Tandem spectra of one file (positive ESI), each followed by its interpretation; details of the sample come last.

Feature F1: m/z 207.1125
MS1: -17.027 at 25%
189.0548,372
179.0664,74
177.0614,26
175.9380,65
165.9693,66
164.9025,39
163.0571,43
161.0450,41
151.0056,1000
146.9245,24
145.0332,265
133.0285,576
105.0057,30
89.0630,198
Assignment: Ion formula probably C11H15N2O2+. This scan alone may not settle the call. Much of the strong signal is not assigned to this ion. Eluted at 1738 s. CE 35.

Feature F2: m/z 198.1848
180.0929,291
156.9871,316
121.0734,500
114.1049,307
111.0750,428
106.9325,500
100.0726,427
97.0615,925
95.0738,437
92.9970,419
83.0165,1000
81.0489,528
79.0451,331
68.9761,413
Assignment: Ion formula probably C12H24NO+. Much of the strong signal is not assigned to this ion. Eluted at 1790 s. CE 35.

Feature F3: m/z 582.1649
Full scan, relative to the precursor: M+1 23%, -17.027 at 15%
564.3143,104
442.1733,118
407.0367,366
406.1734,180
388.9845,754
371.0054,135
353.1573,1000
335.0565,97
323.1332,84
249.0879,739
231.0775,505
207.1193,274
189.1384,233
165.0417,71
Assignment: Ranked ion formulas (unconfirmed): C33H26F2N3O3S+ (score 0.35, explains 85%). Eluted at 1853 s. CE 35.

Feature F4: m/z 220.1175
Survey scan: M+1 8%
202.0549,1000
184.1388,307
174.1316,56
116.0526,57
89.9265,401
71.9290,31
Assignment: Ion formula probably C9H18NO5+. Much of the strong signal is not assigned to this ion. Eluted at 1809 s. CE 35.

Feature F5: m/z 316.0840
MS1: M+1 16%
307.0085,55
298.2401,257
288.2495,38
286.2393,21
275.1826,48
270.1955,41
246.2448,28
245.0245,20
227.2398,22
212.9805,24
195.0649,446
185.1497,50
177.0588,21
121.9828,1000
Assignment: Ranked ion formulas (unconfirmed): C13H18NO6S+ (score 0.19, explains 39%). Eluted at 1771 s. CE 35.

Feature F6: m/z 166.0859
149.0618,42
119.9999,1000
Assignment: Ion formula probably C9H12NO2+. Much of the strong signal is not assigned to this ion. Eluted at 1743 s. CE 35.

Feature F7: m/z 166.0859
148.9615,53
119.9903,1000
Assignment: Ion formula probably C9H12NO2+. This scan alone may not settle the call. Much of the strong signal is not assigned to this ion. The spectrum may be mixed. Eluted at 1707 s. CE 35.

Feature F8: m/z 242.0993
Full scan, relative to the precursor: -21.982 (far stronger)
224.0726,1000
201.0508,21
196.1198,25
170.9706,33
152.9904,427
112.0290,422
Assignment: Ion formula probably C9H17NNaO5+. This ion alone may not settle the call. Much of the strong signal is not assigned to this ion. Eluted at 1801 s. CE 35.

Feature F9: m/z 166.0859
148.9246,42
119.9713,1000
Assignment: Ion formula probably C9H12NO2+. This scan alone may not settle the call. Much of the strong signal is not assigned to this ion. Eluted at 1709 s. CE 35.

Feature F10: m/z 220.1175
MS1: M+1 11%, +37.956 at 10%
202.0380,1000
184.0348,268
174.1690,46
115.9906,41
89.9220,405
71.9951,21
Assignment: Ion formula probably C9H18NO5+. This scan alone may not settle the call. Much of the strong signal is not assigned to this ion. Eluted at 1777 s. CE 35.

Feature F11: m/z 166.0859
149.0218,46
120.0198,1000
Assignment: Ion formula probably C9H12NO2+. This scan alone may not settle the call. The spectrum may be mixed. Eluted at 1705 s. CE 35.
Peaks:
- 120.0198 C7H4O2+•

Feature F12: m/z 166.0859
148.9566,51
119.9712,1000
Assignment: Ion formula probably C9H12NO2+. This scan alone may not settle the call. Much of the strong signal is not assigned to this ion. The spectrum may be mixed. Eluted at 1739 s. CE 35.

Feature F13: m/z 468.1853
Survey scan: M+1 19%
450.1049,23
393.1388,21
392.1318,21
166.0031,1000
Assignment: Not annotated. Eluted at 1706 s. CE 35.

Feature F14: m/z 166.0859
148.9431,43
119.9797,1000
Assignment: Ion formula probably C9H12NO2+. This scan alone may not settle the call. Much of the strong signal is not assigned to this ion. The spectrum may be mixed. Eluted at 1741 s. CE 35.

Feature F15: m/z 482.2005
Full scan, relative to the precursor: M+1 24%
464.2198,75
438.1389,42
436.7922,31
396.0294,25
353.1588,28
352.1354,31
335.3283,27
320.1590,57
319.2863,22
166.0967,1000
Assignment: Unknown. Eluted at 1744 s. CE 35.

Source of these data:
Listed for the study as a whole: Petroselinum crispum, blank sample
MS platform: LTQ-FT (Thermo Fisher Scientific)
Sample metadata: organism: Petroselinum crispum; treatment: cultivation shelf grown; tissue: root; cultivar: Paramount
Project: LC-MS analysis of parsley
